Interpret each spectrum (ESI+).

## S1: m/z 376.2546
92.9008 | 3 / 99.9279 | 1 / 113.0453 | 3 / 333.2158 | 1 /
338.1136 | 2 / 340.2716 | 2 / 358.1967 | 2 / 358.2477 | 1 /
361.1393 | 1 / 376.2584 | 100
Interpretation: Tentative composition C21H34N3O3+. A better scan would help confirm this. Eluted at 2.1 min.

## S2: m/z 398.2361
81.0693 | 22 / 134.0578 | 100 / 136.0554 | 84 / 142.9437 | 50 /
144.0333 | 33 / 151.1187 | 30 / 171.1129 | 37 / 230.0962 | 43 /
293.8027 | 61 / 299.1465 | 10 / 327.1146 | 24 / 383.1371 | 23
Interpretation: The ion is C21H33N3NaO3+. Another ion of the same compound would help confirm this. Eluted at 2.1 min.

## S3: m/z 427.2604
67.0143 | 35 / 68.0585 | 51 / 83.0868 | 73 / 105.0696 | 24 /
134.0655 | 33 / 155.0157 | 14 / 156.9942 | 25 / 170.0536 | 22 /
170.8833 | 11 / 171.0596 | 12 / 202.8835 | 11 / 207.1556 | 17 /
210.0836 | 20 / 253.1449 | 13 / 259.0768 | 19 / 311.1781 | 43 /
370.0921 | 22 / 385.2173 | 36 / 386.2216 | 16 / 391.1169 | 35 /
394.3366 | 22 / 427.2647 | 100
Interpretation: Tentative composition C21H40NaO7+. A better scan would help confirm this. Eluted at 2.2 min.

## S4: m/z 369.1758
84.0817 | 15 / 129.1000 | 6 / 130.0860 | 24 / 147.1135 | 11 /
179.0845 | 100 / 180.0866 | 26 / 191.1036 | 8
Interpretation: The ion is C21H25N2O4+. Likely class: Fluorenes. A better scan would help confirm this. Eluted at 2.2 min.
Possible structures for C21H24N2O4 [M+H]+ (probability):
NC(CCCCNC(=O)OCC1c2ccccc2-c2ccccc21)C(=O)O 0.30
Fmoc-Lys-OH, NCCCCC(NC(=O)OCC1c2ccccc2-c2ccccc21)C(=O)O 0.25
other 0.45
Fragment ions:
m/z 191.1036 C7H15N2O4+
m/z 179.0845 C14H11+
m/z 147.1135 C6H15N2O2+
m/z 130.0860 C6H12NO2+
m/z 84.0817 C5H10N+

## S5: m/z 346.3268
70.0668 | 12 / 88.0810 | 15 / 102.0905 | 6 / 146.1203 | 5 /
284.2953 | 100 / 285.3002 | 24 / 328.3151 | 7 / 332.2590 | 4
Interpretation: The ion is C20H44NO3+. A better scan would help confirm this. Eluted at 2.2 min.
Possible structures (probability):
2-[2-(2-hydroxyethoxy)ethyl-tetradecylamino]ethanol, CCCCCCCCCCCCCCN(CCO)CCOCCO as [M+H]+ 0.07
15-hydroxyicosanoic acid, CCCCCC(O)CCCCCCCCCCCCCC(=O)O as [M+NH4]+ 0.03
other 0.90
Fragment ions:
m/z 284.2953 C18H38NO+ (C2H6O2 lost)
m/z 102.0905 C5H12NO+

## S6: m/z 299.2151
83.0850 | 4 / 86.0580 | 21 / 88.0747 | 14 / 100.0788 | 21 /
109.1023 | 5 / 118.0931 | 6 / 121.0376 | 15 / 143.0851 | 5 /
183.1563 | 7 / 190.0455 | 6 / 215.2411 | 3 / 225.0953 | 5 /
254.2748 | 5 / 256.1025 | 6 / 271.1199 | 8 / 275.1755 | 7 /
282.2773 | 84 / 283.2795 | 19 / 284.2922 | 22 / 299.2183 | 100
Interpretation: Fragments with one fitting formula: 109.1023 C8H13+, 88.0747 C4H10NO+. No formula scored well. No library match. Eluted at 2.3 min.

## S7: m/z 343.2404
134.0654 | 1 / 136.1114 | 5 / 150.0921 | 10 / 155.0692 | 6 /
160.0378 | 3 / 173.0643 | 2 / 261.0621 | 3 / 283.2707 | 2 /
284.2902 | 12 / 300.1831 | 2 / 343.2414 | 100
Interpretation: The ion is C17H36NaO5+. Another ion of the same compound would help confirm this. Eluted at 2.3 min.

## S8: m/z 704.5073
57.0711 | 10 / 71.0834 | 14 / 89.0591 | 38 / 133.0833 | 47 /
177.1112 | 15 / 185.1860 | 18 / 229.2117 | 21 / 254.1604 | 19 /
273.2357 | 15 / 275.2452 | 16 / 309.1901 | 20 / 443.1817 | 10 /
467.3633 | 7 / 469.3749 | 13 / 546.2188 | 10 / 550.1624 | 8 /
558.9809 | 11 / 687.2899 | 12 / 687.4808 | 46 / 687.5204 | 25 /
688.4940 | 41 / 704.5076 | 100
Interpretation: Tentative composition C34H74NO13+. A better scan would help confirm this. Eluted at 2.3 min.

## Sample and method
Organism: Antarctic bacteria
Instrument: Agilent QTOF
Medium: YES
Treatment: sodium nitroprusside (SNP)
Title: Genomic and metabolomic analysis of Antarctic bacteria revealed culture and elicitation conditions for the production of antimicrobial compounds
